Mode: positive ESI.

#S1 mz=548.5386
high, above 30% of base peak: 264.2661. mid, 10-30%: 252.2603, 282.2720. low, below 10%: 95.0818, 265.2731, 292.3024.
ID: Tentative composition C36H70NO2+. A better scan would help confirm this. tR 382 s.

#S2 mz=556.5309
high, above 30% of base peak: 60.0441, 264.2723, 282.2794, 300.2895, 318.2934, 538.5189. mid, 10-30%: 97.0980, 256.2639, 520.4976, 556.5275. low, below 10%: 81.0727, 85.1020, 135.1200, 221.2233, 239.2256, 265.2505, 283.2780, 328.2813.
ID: Likely the lipid Cer 34:0;O3 (C34H69NO4, [M+H]+). Confidence 0.72. tR 320 s.
Peaks: 60.0441 C2H6NO+ | 85.1020 C6H13+ | 256.2639 C16H34NO+ | 265.2505 C18H33O+ | 282.2794 C18H36NO+ | 300.2895 C18H38NO2+ | 538.5189 C34H68NO3+ (H2O lost) | 556.5275 C34H70NO4+ (precursor)

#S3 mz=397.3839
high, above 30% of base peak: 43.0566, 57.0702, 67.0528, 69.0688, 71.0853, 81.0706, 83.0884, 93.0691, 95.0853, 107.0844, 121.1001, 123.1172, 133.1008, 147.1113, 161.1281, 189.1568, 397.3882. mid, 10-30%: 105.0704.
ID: Tentative composition C29H49+. Confidence 0.66. tR 325 s.
Peaks: 57.0702 C4H9+ | 69.0688 C5H9+ | 71.0853 C5H11+ | 81.0706 C6H9+ | 93.0691 C7H9+ | 95.0853 C7H11+ | 105.0704 C8H9+ | 107.0844 C8H11+ | 121.1001 C9H13+ | 123.1172 C9H15+ | 133.1008 C10H13+

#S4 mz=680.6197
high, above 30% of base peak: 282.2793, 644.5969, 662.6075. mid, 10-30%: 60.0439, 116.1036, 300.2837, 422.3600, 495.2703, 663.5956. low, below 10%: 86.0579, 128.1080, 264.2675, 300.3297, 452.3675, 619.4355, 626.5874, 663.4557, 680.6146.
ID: A weak lead: Cer 42:2;O4, C42H81NO5, [M+H]+. Confidence 0.58. tR 392 s.
Peaks: 60.0439 C2H6NO+ | 264.2675 C18H34N+ | 282.2793 C18H36NO+ | 422.3600 C26H48NO3+ | 626.5874 C42H76NO2+ (3 H2O lost) | 644.5969 C42H78NO3+ (2 H2O lost) | 662.6075 C42H80NO4+ (H2O lost) | 680.6146 C42H82NO5+ (precursor)

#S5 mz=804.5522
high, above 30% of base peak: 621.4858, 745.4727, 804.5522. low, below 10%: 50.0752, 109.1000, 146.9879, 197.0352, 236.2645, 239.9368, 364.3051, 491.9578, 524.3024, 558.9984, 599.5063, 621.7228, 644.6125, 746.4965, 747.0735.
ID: Ion C44H80NNaO8P+, likely [M+Na]+ of C44H80NO8P; structure open. Class: Glycerophospholipids. Confidence 0.77. tR 281 s.
Peaks: 109.1000 C8H13+ | 364.3051 C19H42NO5+ | 644.6125 C43H80O3+• | 745.4727 C41H71NaO8P+ (C3H9N lost) | 804.5522 C44H80NNaO8P+ (precursor)

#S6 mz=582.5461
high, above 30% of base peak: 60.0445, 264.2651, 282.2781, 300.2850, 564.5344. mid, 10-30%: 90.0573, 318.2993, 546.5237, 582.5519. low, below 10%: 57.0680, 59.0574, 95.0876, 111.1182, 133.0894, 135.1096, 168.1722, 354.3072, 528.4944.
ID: Composition C36H72NO4+; not identified further. Class: Sphingolipids. Confidence 0.99. tR 326 s.
Peaks: 60.0445 C2H6NO+ | 282.2781 C18H36NO+ | 318.2993 C18H40NO3+ | 528.4944 C32H66NO4+ (C4H6 lost) | 546.5237 C36H68NO2+ (2 H2O lost) | 564.5344 C36H70NO3+ (H2O lost)

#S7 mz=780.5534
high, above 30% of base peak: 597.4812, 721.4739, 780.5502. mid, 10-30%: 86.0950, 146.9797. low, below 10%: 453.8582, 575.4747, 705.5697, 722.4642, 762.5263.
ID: Ion C42H80NNaO8P+, likely [M+Na]+ of C42H80NO8P; structure open. Class: Glycerophospholipids. A better scan would help confirm this. Confidence 0.83. tR 306 s.
Peaks: 721.4739 C39H71NaO8P+ (C3H9N lost) | 780.5502 C42H80NNaO8P+ (precursor)

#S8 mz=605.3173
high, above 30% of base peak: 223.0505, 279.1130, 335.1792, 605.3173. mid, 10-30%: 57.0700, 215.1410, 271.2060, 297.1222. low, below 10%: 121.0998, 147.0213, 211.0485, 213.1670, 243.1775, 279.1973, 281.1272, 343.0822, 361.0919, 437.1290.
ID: Likely Bis (2,4-di-tert-butylphenyl) pentaerythritol diphosphite, CC(C)(C)c1ccc(OP2OCC3(CO2)COP(Oc2ccc(C(C)(C)C)cc2C(C)(C)C)OC3)c(C(C)(C)C)c1 (C33H50O6P2, [M+H]+). Class: Benzene and substituted derivatives. Confidence 0.74. tR 320 s.
Peaks: 57.0700 C4H9+ (*C(C)(C)C) | 121.0998 C9H13+ | 147.0213 C5H8O3P+ | 271.2060 C19H27O+ | 437.1290 C21H27O6P2+ (C12H24 lost) | 605.3173 C33H51O6P2+ (precursor)
Candidates for C33H50O6P2 [M+H]+, with the chance of each: Bis (2,4-di-tert-butylphenyl) pentaerythritol diphosphite, CC(C)(C)c1ccc(OP2OCC3(CO2)COP(Oc2ccc(C(C)(C)C)cc2C(C)(C)C)OC3)c(C(C)(C)C)c1 0.74 | none of these 0.26

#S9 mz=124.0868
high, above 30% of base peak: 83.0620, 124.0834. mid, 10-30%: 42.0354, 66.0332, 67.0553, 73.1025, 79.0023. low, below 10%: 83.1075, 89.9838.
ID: Tentative composition C6H10N3+. Much of the strong signal is not assigned to this ion. tR 396 s.

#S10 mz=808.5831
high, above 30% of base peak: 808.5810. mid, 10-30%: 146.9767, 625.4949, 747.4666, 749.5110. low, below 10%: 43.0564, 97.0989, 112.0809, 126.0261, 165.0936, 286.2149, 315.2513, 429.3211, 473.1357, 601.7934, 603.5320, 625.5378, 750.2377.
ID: Tentative composition C44H84NNaO8P+. tR 348 s.

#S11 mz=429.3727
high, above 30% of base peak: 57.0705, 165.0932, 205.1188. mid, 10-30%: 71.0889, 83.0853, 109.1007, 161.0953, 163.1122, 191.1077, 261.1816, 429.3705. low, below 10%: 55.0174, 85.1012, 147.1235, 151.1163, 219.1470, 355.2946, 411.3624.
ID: Composition C29H49O2+; not identified further. Much of the strong signal is not assigned to this ion. tR 297 s.

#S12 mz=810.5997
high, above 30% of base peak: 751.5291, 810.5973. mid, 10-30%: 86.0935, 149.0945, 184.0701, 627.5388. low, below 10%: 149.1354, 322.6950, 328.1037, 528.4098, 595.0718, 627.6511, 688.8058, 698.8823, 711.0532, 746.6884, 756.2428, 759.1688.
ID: Likely the lipid PC 38:4 (C46H84NO8P, [M+H]+). tR 376 s.

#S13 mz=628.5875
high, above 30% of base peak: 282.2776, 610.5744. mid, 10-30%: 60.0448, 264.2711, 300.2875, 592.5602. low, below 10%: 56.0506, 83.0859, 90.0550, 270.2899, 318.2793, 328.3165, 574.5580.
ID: A weak lead: Cer 38:0;O4, C38H77NO5, [M+H]+. Confidence 0.58. tR 385 s.
Peaks: 60.0448 C2H6NO+ | 83.0859 C6H11+ | 90.0550 C3H8NO2+ | 282.2776 C18H36NO+ | 300.2875 C18H38NO2+ | 318.2793 C21H36NO+ | 574.5580 C38H72NO2+ (3 H2O lost) | 610.5744 C38H76NO4+ (H2O lost)

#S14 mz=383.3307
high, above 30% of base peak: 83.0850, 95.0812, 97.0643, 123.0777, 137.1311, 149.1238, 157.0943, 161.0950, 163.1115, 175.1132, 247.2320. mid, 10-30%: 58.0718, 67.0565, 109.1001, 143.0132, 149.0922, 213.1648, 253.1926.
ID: Low-mass fragments fit 83.0850 C6H11+. tR 267 s.

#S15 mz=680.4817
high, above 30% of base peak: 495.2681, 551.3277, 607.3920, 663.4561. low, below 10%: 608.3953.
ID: Likely Tris(2,4-di-tert-butylphenyl)phosphate, CC(C)(C)c1ccc(OP(=O)(Oc2ccc(C(C)(C)C)cc2C(C)(C)C)Oc2ccc(C(C)(C)C)cc2C(C)(C)C)c(C(C)(C)C)c1 (C42H63O4P, [M+NH4]+). Class: Organic phosphoric acids and derivatives. Confidence 0.72. tR 360 s.
Peaks: 495.2681 C30H40O4P+ (C12H27N lost) | 551.3277 C34H48O4P+ (C8H19N lost) | 607.3920 C38H56O4P+ (C4H11N lost) | 663.4561 C42H64O4P+ (NH3 lost)
Candidates for C42H63O4P [M+NH4]+, with the chance of each: Tris(2,4-di-tert-butylphenyl)phosphate, CC(C)(C)c1ccc(OP(=O)(Oc2ccc(C(C)(C)C)cc2C(C)(C)C)Oc2ccc(C(C)(C)C)cc2C(C)(C)C)c(C(C)(C)C)c1 0.72 | tris(3,5-ditert-butylphenyl) phosphate, CC(C)(C)c1cc(OP(=O)(Oc2cc(C(C)(C)C)cc(C(C)(C)C)c2)Oc2cc(C(C)(C)C)cc(C(C)(C)C)c2)cc(C(C)(C)C)c1 0.04 | none of these 0.24

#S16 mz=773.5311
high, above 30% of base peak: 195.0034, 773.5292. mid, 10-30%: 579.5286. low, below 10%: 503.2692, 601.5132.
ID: Tentative composition C40H79NaO10P+. tR 337 s.
Peaks: 195.0034 C3H9NaO6P+ | 773.5292 C40H79NaO10P+ (precursor)

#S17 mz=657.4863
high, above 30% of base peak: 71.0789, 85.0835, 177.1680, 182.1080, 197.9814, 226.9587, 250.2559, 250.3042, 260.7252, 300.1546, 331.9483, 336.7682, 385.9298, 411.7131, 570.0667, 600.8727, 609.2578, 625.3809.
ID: Tentative composition C39H70KO5+. Another ion of the same compound would help confirm this. Much of the strong signal is not assigned to this ion. tR 393 s.

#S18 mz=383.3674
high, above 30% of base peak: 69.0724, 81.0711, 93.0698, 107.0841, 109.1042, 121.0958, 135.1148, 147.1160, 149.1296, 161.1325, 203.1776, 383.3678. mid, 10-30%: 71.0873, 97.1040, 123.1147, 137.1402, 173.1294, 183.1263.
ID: Tentative composition C28H47+. A better scan would help confirm this. tR 309 s.

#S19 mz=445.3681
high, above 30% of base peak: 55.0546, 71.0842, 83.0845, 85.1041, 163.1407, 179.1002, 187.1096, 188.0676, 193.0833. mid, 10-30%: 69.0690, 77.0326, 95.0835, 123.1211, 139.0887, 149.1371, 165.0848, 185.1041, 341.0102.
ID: Composition C29H49O3+; not identified further. Much of the strong signal is not assigned to this ion. tR 280 s.

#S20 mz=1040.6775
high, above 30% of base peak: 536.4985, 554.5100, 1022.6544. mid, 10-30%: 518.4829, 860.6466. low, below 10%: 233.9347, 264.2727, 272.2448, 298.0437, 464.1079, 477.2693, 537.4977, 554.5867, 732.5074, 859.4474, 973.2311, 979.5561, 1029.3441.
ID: Ion C52H98NO19+, likely [M+H]+ of C52H97NO19; structure open. Much of the strong signal is not assigned to this ion. tR 274 s.

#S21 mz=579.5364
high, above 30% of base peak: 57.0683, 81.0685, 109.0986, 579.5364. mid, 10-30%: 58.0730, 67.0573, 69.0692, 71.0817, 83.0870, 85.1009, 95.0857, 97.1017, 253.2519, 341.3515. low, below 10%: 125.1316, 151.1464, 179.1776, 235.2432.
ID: Low-mass fragments fit 125.1316 C9H17+, 97.1017 C7H13+, 95.0857 C7H11+, 85.1009 C6H13+, 69.0692 C5H9+. tR 345 s.

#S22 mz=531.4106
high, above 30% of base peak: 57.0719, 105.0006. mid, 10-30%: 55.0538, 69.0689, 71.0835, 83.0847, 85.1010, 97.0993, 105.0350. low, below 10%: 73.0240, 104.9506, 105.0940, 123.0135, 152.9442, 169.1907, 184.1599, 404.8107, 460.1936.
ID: [M+H]+ of C30H58O5S; a weak lead is Didodecyl 3,3'-sulphinylbispropionate, CCCCCCCCCCCCOC(=O)CC[S+]([O-])CCC(=O)OCCCCCCCCCCCC or something close to it. Confidence 0.50. tR 273 s.
Peaks: 55.0538 C4H7+ | 69.0689 C5H9+ | 83.0847 C6H11+ | 85.1010 C6H13+ | 105.0006 C3H5O2S+
Candidates for C30H58O5S [M+H]+, with the chance of each: Didodecyl 3,3'-sulphinylbispropionate, CCCCCCCCCCCCOC(=O)CC[S+]([O-])CCC(=O)OCCCCCCCCCCCC 0.50 | none of these 0.50

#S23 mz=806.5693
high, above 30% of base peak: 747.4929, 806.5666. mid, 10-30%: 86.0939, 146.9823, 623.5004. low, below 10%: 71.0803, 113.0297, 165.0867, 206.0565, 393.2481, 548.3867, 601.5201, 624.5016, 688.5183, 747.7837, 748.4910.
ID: Likely the lipid PC 36:3 (C44H82NO8P, [M+Na]+). Confidence 0.77. tR 310 s.
Peaks: 146.9823 C2H5NaO4P+ | 548.3867 C32H55NO4P+ | 747.4929 C41H73NaO8P+ (C3H9N lost) | 748.4910 C40H72NNaO8P+ (C4H10 lost) | 806.5666 C44H82NNaO8P+ (precursor)

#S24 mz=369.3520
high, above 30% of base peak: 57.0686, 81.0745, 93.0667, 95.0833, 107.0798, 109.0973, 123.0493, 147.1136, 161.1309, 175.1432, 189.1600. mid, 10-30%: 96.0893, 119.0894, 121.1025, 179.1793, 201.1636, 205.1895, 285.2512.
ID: Tentative composition C27H45+. Much of the strong signal is not assigned to this ion. tR 301 s.

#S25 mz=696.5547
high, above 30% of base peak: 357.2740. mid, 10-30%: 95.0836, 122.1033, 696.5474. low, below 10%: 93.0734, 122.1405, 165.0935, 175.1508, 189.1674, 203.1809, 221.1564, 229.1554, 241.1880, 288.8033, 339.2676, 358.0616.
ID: Tentative composition C44H74NO5+. A better scan would help confirm this. Much of the strong signal is not assigned to this ion. tR 287 s.

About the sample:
Organism: Canis lupus familiaris
Material: colon contents (pooled)
Method: LC-QTOF CSH column, positive mode, MS/MS
Dataset: Metabolomics Workbench ST000328 - GNPS - Primary metabolites at different points along dog gastrointestinal tract (CSH chromatography)
Accession: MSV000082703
